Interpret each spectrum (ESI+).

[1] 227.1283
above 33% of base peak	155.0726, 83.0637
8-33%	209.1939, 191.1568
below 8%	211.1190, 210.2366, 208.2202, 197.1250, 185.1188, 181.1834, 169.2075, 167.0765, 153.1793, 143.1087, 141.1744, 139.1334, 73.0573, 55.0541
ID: Best ion formula, uncertain: C12H19O4+. This scan alone may not settle the call. Some main peaks are unassigned, so the spectrum may be mixed. It comes off at 483 s.

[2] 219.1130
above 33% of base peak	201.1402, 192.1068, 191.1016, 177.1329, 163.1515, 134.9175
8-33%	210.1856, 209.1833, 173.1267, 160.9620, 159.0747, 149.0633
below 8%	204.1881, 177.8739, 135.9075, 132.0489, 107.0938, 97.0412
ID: Best ion formula, uncertain: C12H15N2O2+. This scan alone may not settle the call. Some main peaks are unassigned, so the spectrum may be mixed. It comes off at 486 s.

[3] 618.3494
above 33% of base peak	401.2176 [C20H33O8+], 201.1126 [C10H17O4+]
8-33%	601.3221 [C30H49O12+ (loss of NH3)], 383.2067 [C20H31O7+], 329.1598 [C16H25O7+], 255.1596 [C14H23O4+], 183.1018 [C10H15O3+], 129.0548 [C6H9O3+], 111.0441 [C6H7O2+]
below 8%	583.3047, 529.2648 [C26H41O11+ (loss of C4H11NO)], 511.2551, 455.2653, 311.1495 [C16H23O6+], 293.1394, 273.1700, 147.0653, 101.0597 [C5H9O2+]
ID: [M+NH4]+ of C30H48O12, probably (AA-BD)3 cyclic, O=C1CCCCC(=O)OCCCCOC(=O)CCCCC(=O)OCCCCOC(=O)CCCCC(=O)OCCCCO1. (p = 0.82). It comes off at 525 s.
Chance of each structure for C30H48O12 [M+NH4]+: (AA-BD)3 cyclic, O=C1CCCCC(=O)OCCCCOC(=O)CCCCC(=O)OCCCCOC(=O)CCCCC(=O)OCCCCO1, p=0.82 | not listed, p=0.18

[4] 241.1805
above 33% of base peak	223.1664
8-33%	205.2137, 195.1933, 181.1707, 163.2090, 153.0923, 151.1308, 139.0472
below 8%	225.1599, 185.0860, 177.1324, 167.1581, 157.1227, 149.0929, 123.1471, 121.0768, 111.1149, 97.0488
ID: The ion is C14H25O3+. This scan alone may not settle the call. It comes off at 506 s.

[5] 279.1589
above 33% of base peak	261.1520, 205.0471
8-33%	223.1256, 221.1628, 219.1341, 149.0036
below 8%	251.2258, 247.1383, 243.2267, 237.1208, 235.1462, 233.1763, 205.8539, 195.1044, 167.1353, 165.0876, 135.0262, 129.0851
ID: Best ion formula, uncertain: C16H23O4+. Some main peaks are unassigned, so the spectrum may be mixed. It comes off at 496 s.

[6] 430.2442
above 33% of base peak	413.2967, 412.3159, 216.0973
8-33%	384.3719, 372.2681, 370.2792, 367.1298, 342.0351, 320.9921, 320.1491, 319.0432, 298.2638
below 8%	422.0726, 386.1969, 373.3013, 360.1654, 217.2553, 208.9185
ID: The ion is C21H36NO8+. This scan alone may not settle the call. Some main peaks are unassigned, so the spectrum may be mixed. It comes off at 505 s.

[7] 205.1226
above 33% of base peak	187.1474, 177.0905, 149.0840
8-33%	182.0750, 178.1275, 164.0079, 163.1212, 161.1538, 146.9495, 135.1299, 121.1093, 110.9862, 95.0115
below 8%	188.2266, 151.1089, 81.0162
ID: Precursor loses C2H4 to 177.0905. It comes off at 529 s.

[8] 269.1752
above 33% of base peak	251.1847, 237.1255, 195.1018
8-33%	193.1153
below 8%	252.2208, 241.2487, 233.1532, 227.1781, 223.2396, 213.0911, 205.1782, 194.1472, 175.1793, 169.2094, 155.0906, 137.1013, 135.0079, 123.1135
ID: The ion is C15H25O4+. This scan alone may not settle the call. Some main peaks are unassigned, so the spectrum may be mixed. It comes off at 515 s.

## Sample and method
Organism: Homo sapiens
MS platform: LTQ Orbitrap Velos
Study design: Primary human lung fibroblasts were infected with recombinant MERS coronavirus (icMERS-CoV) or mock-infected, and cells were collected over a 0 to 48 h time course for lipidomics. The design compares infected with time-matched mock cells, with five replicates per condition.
Treatment: mock infection (no virus)
Material: primary lung fibroblasts
Time: 12 h
Method: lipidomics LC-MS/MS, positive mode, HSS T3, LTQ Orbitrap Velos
Project: Primary human fibroblasts lipidome response to an icMERS coronavirus
